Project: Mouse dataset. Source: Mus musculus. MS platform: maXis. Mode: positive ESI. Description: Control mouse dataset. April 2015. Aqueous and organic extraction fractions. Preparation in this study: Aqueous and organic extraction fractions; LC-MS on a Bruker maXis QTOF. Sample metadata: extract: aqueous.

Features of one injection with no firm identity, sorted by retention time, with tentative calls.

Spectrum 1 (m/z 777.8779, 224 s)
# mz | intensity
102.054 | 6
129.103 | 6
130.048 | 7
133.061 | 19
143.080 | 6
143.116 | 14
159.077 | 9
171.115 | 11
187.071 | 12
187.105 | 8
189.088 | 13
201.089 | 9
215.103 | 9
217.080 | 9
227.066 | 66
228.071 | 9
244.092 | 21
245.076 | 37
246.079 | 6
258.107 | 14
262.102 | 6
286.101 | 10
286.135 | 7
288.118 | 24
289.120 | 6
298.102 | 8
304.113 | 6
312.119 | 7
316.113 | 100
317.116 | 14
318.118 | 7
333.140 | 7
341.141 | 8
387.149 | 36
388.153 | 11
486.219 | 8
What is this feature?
Low-mass fragments fit 102.054 C4H8NO2+. No formula scored well. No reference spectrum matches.

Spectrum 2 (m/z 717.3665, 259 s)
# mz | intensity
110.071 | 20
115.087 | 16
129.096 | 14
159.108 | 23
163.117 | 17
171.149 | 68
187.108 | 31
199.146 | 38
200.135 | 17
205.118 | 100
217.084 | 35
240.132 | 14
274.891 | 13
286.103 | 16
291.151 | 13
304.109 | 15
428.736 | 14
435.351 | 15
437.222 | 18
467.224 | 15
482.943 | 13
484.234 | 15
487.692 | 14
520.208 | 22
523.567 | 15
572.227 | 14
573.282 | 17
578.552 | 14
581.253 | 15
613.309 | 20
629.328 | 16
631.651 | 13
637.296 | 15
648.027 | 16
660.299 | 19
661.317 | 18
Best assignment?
Low-mass fragments fit 171.149 C9H19N2O+, 115.087 C5H11N2O+. No formula scored well. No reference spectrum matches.

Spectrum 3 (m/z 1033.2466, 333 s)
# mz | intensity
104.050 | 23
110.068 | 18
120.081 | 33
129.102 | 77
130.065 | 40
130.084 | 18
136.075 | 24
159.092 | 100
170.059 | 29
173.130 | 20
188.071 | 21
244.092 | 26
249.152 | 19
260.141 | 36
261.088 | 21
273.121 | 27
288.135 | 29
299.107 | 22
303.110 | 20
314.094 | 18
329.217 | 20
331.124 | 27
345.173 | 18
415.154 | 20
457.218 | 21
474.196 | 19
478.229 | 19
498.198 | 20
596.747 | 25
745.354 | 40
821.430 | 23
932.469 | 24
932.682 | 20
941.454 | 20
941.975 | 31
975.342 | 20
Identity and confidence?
Low-mass fragments fit 130.065 C9H8N+, 120.081 C8H10N+, 104.050 C7H6N+. No formula scored well. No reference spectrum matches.
